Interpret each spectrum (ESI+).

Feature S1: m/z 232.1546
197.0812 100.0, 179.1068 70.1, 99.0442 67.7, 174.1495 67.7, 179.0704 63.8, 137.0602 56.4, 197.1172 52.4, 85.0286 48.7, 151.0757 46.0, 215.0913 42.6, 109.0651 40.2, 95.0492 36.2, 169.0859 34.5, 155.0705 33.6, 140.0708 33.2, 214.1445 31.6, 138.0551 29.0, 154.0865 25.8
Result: Neutral losses: H2O to 214.1445, H2O + NH3 to 197.1172. Composition C11H22NO4+; not identified further. RT 121 s.

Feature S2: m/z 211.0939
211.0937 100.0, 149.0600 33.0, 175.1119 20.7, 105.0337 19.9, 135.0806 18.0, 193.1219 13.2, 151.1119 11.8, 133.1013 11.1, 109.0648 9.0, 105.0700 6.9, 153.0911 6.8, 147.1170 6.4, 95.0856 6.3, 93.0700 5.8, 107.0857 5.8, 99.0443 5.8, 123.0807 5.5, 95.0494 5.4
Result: Tentative composition C9H16NaO4+. A better scan would help confirm this. RT 116 s.

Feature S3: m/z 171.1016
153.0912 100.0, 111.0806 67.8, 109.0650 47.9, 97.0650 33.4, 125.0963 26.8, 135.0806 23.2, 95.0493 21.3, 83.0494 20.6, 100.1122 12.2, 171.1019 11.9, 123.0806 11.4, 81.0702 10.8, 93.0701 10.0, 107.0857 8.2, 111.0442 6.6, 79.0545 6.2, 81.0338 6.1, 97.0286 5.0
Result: Neutral losses: H2O to 153.0912, CH2O2 to 125.0963, C2H4O2 to 111.0806. C9H15O3+; most likely C9H14O3 as [M+H]+. No structure assigned. RT 112 s.

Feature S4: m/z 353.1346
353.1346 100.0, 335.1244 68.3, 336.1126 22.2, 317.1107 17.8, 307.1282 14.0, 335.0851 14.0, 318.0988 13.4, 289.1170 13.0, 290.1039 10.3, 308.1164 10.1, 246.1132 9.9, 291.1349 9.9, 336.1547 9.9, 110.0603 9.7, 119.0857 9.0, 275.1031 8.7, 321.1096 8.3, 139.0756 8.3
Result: Neutral losses: H2O to 335.1244, CH4O to 321.1096, CH2O2 to 307.1282. Tentative composition C16H21N2O7+. RT 113 s.

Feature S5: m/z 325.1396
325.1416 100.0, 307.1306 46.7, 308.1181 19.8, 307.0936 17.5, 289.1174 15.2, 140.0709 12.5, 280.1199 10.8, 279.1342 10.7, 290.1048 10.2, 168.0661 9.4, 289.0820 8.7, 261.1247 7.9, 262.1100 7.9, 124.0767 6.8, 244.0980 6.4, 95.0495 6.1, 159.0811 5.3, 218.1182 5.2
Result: Neutral losses: CH2O2 to 279.1342, CH2O2 + H2O to 261.1247. Composition C15H21N2O6+; not identified further. RT 112 s.

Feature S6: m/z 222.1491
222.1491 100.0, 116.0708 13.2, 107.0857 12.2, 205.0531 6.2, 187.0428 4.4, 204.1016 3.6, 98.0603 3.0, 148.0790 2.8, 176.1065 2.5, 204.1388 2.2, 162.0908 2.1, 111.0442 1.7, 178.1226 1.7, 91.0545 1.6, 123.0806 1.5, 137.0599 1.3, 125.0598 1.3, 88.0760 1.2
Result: Neutral losses: H2O to 204.1388, C2H6O to 176.1065. Composition C13H20NO2+; not identified further. A better scan would help confirm this. RT 121 s.

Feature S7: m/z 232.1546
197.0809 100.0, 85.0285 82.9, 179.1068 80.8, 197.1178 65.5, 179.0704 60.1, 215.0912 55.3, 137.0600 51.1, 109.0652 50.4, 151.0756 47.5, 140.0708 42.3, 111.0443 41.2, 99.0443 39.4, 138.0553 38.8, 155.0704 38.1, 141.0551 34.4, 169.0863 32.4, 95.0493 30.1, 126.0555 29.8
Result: Neutral losses: H2O + NH3 to 197.1178. Composition C11H22NO4+; not identified further. RT 114 s.

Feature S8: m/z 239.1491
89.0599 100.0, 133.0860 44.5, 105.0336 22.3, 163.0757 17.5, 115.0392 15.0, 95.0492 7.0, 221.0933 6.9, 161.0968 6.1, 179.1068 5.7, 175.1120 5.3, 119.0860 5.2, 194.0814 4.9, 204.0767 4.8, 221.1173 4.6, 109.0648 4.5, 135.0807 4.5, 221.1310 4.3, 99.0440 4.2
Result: Tentatively pentaethylene glycol, OCCOCCOCCOCCOCCO or a related isomer (C10H22O6, [M+H]+). A better scan would help confirm this. RT 115 s.
Chance of each structure for C10H22O6 [M+H]+: pentaethylene glycol, OCCOCCOCCOCCOCCO (0.39); not listed (0.61)

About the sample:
Source given for the study: environmental samples
Acquired on: Q Exactive
Study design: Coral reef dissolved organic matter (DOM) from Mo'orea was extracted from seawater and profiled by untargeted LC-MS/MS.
Setting: coral reef, Mo'orea
Method: Q Exactive LC-MS/MS, PPL extract
Material: seawater DOM (PPL extract)
Title: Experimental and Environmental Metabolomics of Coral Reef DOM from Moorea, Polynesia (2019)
